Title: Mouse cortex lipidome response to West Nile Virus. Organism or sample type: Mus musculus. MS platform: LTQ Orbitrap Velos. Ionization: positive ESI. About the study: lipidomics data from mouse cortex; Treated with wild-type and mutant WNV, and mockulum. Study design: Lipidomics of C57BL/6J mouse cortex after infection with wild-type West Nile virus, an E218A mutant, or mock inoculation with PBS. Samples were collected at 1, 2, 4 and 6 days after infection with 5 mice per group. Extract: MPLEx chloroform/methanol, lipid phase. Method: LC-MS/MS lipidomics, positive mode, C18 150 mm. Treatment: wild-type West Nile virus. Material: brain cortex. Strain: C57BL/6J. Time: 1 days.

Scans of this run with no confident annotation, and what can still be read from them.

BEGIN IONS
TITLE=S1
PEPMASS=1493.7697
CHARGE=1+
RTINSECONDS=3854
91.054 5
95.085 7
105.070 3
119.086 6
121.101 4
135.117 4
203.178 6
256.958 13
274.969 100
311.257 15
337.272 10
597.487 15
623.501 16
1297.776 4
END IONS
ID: Fragments with one fitting formula: 119.086 C9H11+, 95.085 C7H11+.

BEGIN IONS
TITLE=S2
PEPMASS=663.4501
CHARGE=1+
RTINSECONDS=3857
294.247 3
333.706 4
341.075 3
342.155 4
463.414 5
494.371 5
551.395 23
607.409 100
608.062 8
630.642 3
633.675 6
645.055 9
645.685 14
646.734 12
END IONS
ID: The ion is C42H64O4P+. This scan alone may not settle the call.

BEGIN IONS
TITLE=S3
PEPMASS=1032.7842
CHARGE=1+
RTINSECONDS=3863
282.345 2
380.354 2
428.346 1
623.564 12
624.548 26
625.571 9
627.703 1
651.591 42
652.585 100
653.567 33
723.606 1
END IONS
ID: Best ion formula, uncertain: C61H109NO9P+. What was isolated is the M+2 isotope of that ion.

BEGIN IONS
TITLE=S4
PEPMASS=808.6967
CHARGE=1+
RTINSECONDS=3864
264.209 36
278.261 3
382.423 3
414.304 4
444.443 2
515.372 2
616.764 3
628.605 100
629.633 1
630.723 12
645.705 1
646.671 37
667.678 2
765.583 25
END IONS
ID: The ion is C49H94NO7+. This scan alone may not settle the call.

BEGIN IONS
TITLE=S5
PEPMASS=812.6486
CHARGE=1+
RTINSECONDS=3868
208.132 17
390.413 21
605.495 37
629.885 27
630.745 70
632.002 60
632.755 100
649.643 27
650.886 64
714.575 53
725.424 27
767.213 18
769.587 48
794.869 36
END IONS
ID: The ion is C47H91NO7P+. This scan alone may not settle the call.

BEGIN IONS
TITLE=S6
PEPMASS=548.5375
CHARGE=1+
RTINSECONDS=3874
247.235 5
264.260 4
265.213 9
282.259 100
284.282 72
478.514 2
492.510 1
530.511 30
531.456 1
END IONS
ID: The ion is C36H70NO2+. This scan alone may not settle the call. Much of the strong signal is not assigned to this ion.

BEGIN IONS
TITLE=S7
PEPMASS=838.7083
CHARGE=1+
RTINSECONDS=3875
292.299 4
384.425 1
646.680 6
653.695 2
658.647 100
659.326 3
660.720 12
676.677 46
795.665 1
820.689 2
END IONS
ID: C50H96NO8+; most likely C50H95NO8 as [M+H]+. No structure assigned. Class: Sphingolipids.
Annotated peaks: 292.299 C20H38N+; 658.647 C44H84NO2+ loss of C6H12O6; 676.677 C48H86N+ loss of C2H10O8

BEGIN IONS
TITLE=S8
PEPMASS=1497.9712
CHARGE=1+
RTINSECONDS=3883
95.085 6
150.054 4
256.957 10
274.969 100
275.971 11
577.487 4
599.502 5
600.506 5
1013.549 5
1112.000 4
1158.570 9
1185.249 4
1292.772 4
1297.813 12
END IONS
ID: Best ion formula, uncertain: C83H144NaO17P2+.
Annotated peaks: 95.085 C7H11+; 256.957 C3H8NaO8P2+; 274.969 C3H10NaO9P2+

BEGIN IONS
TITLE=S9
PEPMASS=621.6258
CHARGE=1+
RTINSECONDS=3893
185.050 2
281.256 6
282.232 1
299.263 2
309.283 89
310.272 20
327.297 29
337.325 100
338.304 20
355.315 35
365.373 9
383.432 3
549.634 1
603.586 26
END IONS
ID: The ion is C40H81N2O2+. This scan alone may not settle the call.

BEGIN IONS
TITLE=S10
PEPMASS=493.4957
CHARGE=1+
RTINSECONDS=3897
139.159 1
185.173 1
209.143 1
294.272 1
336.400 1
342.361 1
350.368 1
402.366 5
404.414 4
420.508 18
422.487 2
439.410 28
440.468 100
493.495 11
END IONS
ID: Best ion formula, uncertain: C33H65O2+. Another ion of the same compound would help confirm this. Much of the strong signal is not assigned to this ion.

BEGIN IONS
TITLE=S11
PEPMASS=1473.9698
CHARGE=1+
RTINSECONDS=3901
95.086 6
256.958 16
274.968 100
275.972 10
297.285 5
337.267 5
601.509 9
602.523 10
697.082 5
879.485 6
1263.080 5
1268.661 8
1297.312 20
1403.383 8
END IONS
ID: Tentatively the lipid CL 72:7 (C81H144O17P2, [M+Na]+). This scan alone may not settle the call.
Annotated peaks: 95.086 C7H11+; 256.958 C3H8NaO8P2+; 274.968 C3H10NaO9P2+

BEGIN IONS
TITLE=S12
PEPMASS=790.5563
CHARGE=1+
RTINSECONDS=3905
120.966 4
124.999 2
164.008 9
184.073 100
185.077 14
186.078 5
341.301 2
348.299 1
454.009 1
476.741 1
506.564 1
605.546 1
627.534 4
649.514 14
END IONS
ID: C42H81NO10P+; most likely C42H80NO10P as [M+H]+. No structure assigned. Class: Glycerophospholipids. This scan alone may not settle the call.
Annotated peaks: 184.073 C5H15NO4P+; 649.514 C36H74O7P+ loss of C6H7NO3

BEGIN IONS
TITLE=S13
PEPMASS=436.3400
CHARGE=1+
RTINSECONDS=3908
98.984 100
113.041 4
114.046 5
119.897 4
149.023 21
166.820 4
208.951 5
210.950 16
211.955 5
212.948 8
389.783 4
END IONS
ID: Best ion formula, uncertain: C26H46NO4+. Much of the strong signal is not assigned to this ion.

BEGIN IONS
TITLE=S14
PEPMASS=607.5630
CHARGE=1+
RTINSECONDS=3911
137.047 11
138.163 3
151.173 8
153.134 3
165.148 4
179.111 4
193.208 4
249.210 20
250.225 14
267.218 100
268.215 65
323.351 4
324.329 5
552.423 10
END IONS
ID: The ion is C39H75O4+. This scan alone may not settle the call.

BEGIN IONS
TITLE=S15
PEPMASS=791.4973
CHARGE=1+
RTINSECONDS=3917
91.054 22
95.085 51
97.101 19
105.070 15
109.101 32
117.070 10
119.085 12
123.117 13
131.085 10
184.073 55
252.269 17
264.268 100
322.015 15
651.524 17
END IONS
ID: Fragments with one fitting formula: 131.085 C10H11+, 123.117 C9H15+, 119.085 C9H11+, 117.070 C9H9+, 109.101 C8H13+, 105.070 C8H9+, 97.101 C7H13+, 95.085 C7H11+, 91.054 C7H7+.

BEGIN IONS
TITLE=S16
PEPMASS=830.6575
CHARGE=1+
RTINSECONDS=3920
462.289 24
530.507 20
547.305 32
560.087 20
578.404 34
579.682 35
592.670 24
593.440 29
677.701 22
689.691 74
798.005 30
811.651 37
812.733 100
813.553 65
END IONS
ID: The ion is C47H93NO8P+. This scan alone may not settle the call.

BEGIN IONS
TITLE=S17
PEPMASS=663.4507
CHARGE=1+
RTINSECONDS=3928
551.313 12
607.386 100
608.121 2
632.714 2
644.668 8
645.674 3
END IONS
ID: The ion is C42H64O4P+. This scan alone may not settle the call.

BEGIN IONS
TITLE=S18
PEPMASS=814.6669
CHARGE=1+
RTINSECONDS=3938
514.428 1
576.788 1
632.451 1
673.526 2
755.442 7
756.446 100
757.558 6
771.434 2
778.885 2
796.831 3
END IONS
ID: Best ion formula, uncertain: C54H88NO4+. This scan alone may not settle the call. Much of the strong signal is not assigned to this ion.

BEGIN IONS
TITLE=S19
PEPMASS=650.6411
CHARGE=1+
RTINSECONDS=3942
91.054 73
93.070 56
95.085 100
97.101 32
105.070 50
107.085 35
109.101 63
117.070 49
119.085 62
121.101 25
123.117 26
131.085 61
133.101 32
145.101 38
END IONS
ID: Best ion formula, uncertain: C42H84NO3+. Another ion of the same compound would help confirm this.
Annotated peaks: 91.054 C7H7+; 93.070 C7H9+; 95.085 C7H11+; 97.101 C7H13+; 105.070 C8H9+; 107.085 C8H11+; 109.101 C8H13+; 117.070 C9H9+; 119.085 C9H11+; 121.101 C9H13+; 123.117 C9H15+; 131.085 C10H11+; 133.101 C10H13+; 145.101 C11H13+

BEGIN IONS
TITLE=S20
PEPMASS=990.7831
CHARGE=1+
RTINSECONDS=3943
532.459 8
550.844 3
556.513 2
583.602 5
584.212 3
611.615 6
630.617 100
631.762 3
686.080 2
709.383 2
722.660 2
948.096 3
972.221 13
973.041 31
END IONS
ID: Best ion formula, uncertain: C59H109NO8P+. Class: Glycerophospholipids.
Annotated peaks: 583.602 C38H79O3+; 630.617 C42H80NO2+

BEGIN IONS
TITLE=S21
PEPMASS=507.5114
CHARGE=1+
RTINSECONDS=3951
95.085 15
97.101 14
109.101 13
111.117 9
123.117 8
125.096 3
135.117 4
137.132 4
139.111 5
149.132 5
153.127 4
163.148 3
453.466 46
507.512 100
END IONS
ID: Best ion formula, uncertain: C34H67O2+.
Annotated peaks: 95.085 C7H11+; 97.101 C7H13+; 109.101 C8H13+; 111.117 C8H15+; 123.117 C9H15+; 125.096 C8H13O+; 135.117 C10H15+; 137.132 C10H17+; 139.111 C9H15O+; 149.132 C11H17+; 153.127 C10H17O+; 163.148 C12H19+; 453.466 C30H61O2+ loss of C4H6; 507.512 C34H67O2+ (precursor)

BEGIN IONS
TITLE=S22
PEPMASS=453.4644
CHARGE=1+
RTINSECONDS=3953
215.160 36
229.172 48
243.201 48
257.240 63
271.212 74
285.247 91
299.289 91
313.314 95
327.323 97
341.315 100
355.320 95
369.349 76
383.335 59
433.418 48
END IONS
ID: Best ion formula, uncertain: C30H61O2+. This scan alone may not settle the call. Much of the strong signal is not assigned to this ion.

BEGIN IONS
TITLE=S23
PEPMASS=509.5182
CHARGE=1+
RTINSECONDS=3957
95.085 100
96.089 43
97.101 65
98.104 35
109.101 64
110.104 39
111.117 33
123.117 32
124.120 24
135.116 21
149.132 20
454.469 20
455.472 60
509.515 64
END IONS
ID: Fragments with one fitting formula: 149.132 C11H17+, 135.116 C10H15+, 123.117 C9H15+, 111.117 C8H15+, 109.101 C8H13+, 97.101 C7H13+, 95.085 C7H11+.

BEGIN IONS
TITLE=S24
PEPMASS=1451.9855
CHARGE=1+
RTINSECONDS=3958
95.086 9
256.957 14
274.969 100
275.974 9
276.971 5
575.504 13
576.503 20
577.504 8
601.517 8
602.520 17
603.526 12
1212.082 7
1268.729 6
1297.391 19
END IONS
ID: Best ion formula, uncertain: C81H145O17P2+. Another ion of the same compound would help confirm this.

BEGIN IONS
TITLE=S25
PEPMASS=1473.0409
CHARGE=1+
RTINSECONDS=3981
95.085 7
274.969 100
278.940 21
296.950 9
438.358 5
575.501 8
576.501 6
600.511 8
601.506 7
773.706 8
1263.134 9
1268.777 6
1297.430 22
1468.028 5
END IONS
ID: Best ion formula, uncertain: C81H152NO17P2+. Another ion of the same compound would help confirm this.
Annotated peaks: 95.085 C7H11+; 438.358 C26H48NO4+; 1263.134 C78H152NO10+

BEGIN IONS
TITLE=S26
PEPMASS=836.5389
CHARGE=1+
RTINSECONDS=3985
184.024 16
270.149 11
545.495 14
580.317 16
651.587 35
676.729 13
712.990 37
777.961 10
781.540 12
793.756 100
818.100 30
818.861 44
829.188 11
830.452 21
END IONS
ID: The ion is C46H79NO10P+. This scan alone may not settle the call.

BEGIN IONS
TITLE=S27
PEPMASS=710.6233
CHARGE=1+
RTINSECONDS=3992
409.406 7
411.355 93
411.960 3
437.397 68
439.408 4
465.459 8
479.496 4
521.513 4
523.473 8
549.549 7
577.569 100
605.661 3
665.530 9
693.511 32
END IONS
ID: C43H84NO6+; most likely C43H80O6 as [M+NH4]+. No structure assigned. Class: Glycerolipids. This scan alone may not settle the call.
Annotated peaks: 437.397 C28H53O3+; 523.473 C33H63O4+ loss of C10H21NO2; 577.569 C42H73+ loss of CH11NO6

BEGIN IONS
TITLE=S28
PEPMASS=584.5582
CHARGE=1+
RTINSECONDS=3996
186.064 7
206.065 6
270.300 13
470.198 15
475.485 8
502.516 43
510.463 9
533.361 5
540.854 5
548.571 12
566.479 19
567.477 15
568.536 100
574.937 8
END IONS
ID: Best ion formula, uncertain: C36H74NO4+. This scan alone may not settle the call.

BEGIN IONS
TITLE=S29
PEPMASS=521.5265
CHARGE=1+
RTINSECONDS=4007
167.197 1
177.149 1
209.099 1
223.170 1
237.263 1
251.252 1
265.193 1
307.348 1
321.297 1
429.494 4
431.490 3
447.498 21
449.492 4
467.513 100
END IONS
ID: Reads as inorganic or metal-containing ion. This scan alone may not settle the call.
